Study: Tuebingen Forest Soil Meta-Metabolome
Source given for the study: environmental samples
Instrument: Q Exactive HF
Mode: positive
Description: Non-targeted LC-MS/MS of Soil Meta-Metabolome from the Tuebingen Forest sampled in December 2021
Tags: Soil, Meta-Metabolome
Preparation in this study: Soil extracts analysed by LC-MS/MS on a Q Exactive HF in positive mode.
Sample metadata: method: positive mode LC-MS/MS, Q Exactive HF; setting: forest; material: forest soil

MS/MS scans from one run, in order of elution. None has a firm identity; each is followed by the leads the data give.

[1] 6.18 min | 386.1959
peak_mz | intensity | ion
58.0658 | 154 | C3H8N+
60.0450 | 156 | C2H6NO+
74.0970 | 480 | C4H12N+
93.0703 | 147 | C7H9+
95.0860 | 147 | C7H11+
107.0858 | 371 | C8H11+
121.1013 | 269 | 
133.1011 | 180 | 
136.0617 | 156 | 
147.0805 | 351 | C10H11O+
149.0960 | 216 | C10H13O+
150.0910 | 657 | C9H12NO+
174.0915 | 216 | C11H12NO+
192.1017 | 999 | C11H14NO2+
251.1790 | 178 | C19H23+
269.1888 | 290 | 
329.2106 | 264 | 
340.1908 | 229 | C21H26NO3+ (CH2O2 lost)
Result: Best ion formula, uncertain: C22H28NO5+. Estimated probability 0.82.

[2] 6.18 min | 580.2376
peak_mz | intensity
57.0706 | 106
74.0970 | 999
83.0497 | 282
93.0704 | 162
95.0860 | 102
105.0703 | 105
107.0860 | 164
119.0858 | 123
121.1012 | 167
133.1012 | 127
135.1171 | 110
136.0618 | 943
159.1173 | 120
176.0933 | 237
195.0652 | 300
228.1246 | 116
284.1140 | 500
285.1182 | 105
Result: Fragments with one fitting formula: 119.0858 C9H11+, 107.0860 C8H11+, 105.0703 C8H9+, 95.0860 C7H11+, 93.0704 C7H9+, 83.0497 C5H7O+.

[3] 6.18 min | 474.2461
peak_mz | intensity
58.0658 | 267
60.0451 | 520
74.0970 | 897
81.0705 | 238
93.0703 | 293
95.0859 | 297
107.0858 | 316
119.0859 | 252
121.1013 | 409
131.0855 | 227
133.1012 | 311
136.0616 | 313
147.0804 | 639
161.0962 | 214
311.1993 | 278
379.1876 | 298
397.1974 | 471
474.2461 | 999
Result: Fragments with one fitting formula: 147.0804 C10H11O+, 119.0859 C9H11+, 107.0858 C8H11+, 95.0859 C7H11+, 93.0703 C7H9+.

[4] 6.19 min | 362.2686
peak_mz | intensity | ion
60.0450 | 889 | 
74.0970 | 570 | 
81.0704 | 670 | C6H9+
93.0703 | 542 | C7H9+
95.0859 | 815 | C7H11+
105.0701 | 487 | C8H9+
107.0859 | 680 | C8H11+
109.1015 | 636 | C8H13+
119.0856 | 502 | C9H11+
121.1012 | 598 | 
123.1169 | 394 | 
133.1013 | 747 | 
147.1167 | 605 | 
149.0963 | 408 | C10H13O+
159.1167 | 418 | 
257.2174 | 534 | 
303.2228 | 999 | 
362.2674 | 998 | precursor
Result: Composition C22H36NO3+; not identified further. Estimated probability 1.00.

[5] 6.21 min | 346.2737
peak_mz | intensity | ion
58.0658 | 94 | C3H8N+
60.0451 | 113 | C2H6NO+
81.0704 | 89 | C6H9+
93.0703 | 77 | C7H9+
95.0859 | 104 | C7H11+
107.0858 | 97 | C8H11+
109.1014 | 117 | C8H13+
121.1013 | 89 | 
123.1170 | 323 | 
145.1011 | 95 | 
149.0961 | 139 | C10H13O+
163.1116 | 87 | C11H15O+
173.1324 | 76 | 
227.1429 | 311 | 
269.2262 | 150 | C20H29+ (C2H7NO2 lost)
287.2362 | 352 | 
288.2401 | 95 | 
346.2738 | 999 | precursor
Result: Composition C22H36NO2+; not identified further. Estimated probability 0.99.

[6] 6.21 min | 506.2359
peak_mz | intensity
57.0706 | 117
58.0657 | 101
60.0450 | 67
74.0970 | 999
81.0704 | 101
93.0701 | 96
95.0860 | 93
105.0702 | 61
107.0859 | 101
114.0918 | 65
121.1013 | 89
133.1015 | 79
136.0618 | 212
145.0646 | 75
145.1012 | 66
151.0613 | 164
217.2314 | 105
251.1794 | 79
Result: Fragments with one fitting formula: 151.0613 C6H7N4O+, 145.0646 C10H9O+, 114.0918 C6H12NO+, 107.0859 C8H11+, 105.0702 C8H9+, 95.0860 C7H11+, 93.0701 C7H9+, 81.0704 C6H9+, 74.0970 C4H12N+.

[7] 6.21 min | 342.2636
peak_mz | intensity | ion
57.0705 | 127 | C4H9+
58.0658 | 80 | C3H8N+
60.0450 | 185 | C2H6NO+
74.0970 | 999 | C4H12N+
81.0704 | 102 | C6H9+
93.0703 | 84 | C7H9+
95.0858 | 125 | C7H11+
107.0857 | 104 | C8H11+
109.1013 | 121 | C8H13+
121.1014 | 84 | 
123.1169 | 190 | 
133.1011 | 138 | 
147.0805 | 167 | C10H11O+
159.1168 | 101 | 
161.0960 | 155 | C11H13O+
283.2057 | 86 | 
285.2207 | 401 | 
286.2244 | 76 | 
Result: Best ion formula, uncertain: C19H36NO4+. A better scan would help confirm this. Estimated probability 0.72.

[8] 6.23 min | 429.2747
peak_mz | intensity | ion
57.0706 | 65 | C4H9+
60.0450 | 91 | C2H6NO+
74.0970 | 524 | C4H12N+
81.0703 | 66 | C6H9+
93.0703 | 60 | C7H9+
95.0859 | 87 | C7H11+
107.0857 | 76 | C8H11+
133.1012 | 59 | 
136.0618 | 676 | 
145.1012 | 159 | 
157.1010 | 98 | 
171.1166 | 75 | 
195.1167 | 116 | C15H15+
236.1555 | 104 | C18H20+•
251.1792 | 943 | C19H23+
252.1827 | 191 | 
311.2002 | 999 | C21H27O2+
312.2035 | 257 | 
Result: Best ion formula, uncertain: C25H37N2O4+. Another ion of the same compound would help confirm this. Estimated probability 0.51.
